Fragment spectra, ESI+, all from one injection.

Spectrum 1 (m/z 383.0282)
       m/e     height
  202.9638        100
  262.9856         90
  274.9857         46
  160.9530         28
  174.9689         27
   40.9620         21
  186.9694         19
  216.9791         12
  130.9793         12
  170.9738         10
Reads as inorganic or metal-containing ion. (p = 0.80). Observed at 0.9 min.

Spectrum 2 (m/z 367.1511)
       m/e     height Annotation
  206.0446        100 C10H8NO4+
  160.0398         26 C9H6NO2+
  188.0332         15
   85.0276         14
  188.0709         13 C11H10NO2+
  127.0394          9  C6H7O3+
  230.0808          6 C13H12NO3+
   69.0338          4   C4H5O+
  171.0990          3
  214.9748          3
Best ion formula, uncertain: C17H23N2O7+. This scan alone may not settle the call. (p = 0.82). Observed at 2.1 min.

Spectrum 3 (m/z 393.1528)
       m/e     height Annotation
  216.0883        100
  300.1089         79 C14H14N5O3+ loss of C2H7NO3
  240.0891         17 C12H10N5O+
  268.0840         12 C13H10N5O2+
  361.1251         11 C15H17N6O5+ loss of CH4O
  333.1274         10
  393.1549          9 C16H21N6O6+ (precursor)
  246.0970          8 C10H16NO6+
  204.0829          7
  198.1500          6
[M+H]+ of C16H20N6O6; best candidate, uncertain: COC(=O)NC(C(=O)OC)C(O)Cc1c(C)nc2n(C)c3nc[nH]c3c(=O)n12. Class: Carboxylic acids and derivatives. (p = 0.64). Observed at 2.5 min.
Structure candidates for C16H20N6O6 [M+H]+, most likely first: COC(=O)NC(C(=O)OC)C(O)Cc1c(C)nc2n(C)c3nc[nH]c3c(=O)n12, p=0.64; COC(=O)NC(CC(O)c1c(C)nc2n(C)c3nc[nH]c3c(=O)n12)C(=O)OC (in silico), p=0.03; not listed, p=0.33

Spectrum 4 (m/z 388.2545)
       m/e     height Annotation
   45.0339        100   C2H5O+
   89.0602         83 C4H9O2+ (*CCOCCO)
  133.0862         46 C6H13O3+ (*CCOCCOCCO)
  149.0953         23
  209.1541         21 C13H21O2+
  219.0182         16
   95.0852         14   C7H11+
  207.0649         12
  151.1477         11  C11H19+
   96.0903         11
Likely Octaethylene glycol, OCCOCCOCCOCCOCCOCCOCCOCCO (C16H34O9, [M+NH4]+). (p = 0.81). Observed at 2.6 min.
Structure candidates for C16H34O9 [M+NH4]+, most likely first: Octaethylene glycol, OCCOCCOCCOCCOCCOCCOCCOCCO, p=0.81; not listed, p=0.19

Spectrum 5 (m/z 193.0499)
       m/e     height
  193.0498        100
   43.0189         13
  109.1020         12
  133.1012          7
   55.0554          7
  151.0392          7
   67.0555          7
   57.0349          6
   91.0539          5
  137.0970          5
Ion formula C10H9O4+; adduct and structure open. Observed at 2.6 min.

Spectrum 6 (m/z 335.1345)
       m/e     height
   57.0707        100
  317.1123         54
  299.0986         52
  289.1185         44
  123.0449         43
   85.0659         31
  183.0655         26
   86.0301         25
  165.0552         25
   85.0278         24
By mass alone: 123.0449 C7H7O2+, 85.0659 C5H9O+, 85.0278 C4H5O2+, 57.0707 C4H9+. Formula: undetermined. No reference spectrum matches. Observed at 2.7 min.

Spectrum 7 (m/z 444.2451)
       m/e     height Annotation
   85.0289        100  C4H5O2+
  145.0498         62  C6H9O4+
  127.0392         33  C6H7O3+
   97.0287         24  C5H5O2+
  163.0602         19 C6H11O5+
   61.0288         15  C2H5O2+
   91.0390         12  C3H7O3+
  115.0388          9  C5H7O3+
   99.0441          6  C5H7O2+
   69.0320          4
[M+NH4]+ of C18H34O11; a weak lead is CCCCCCOC1OC(COC2OC(CO)C(O)C(O)C2O)C(O)C(O)C1O or something close to it. Class: Fatty Acyls. (p = 0.51). Observed at 2.8 min.
Structure candidates for C18H34O11 [M+NH4]+, most likely first: CCCCCCOC1OC(CO)C(OC2OC(CO)C(O)C(O)C2O)C(O)C1O, p=0.25; CCCCCCOC1OC(COC2OC(CO)C(O)C(O)C2O)C(O)C(O)C1O, p=0.04; not listed, p=0.71

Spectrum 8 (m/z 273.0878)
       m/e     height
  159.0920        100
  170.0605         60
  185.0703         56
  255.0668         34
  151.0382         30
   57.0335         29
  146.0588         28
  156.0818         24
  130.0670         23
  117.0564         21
Ion C14H13N2O4+, likely [M+H]+ of C14H12N2O4; structure open. Observed at 3.0 min.

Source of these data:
Preparation in this study: Apple peel and flesh extracted together with methanol; reverse-phase C18 LC, Agilent 6545 Q-TOF, positive ESI, iterative data-dependent MS/MS at 20 and 40 eV collision energy.
Method: positive ESI, C18, iterative data-dependent MS/MS, collision energy 20 eV
Run type: pooled QC
Study: Apple Fruit Methanolic Extraction of Metabolites - Data Dependent LC-MSMS
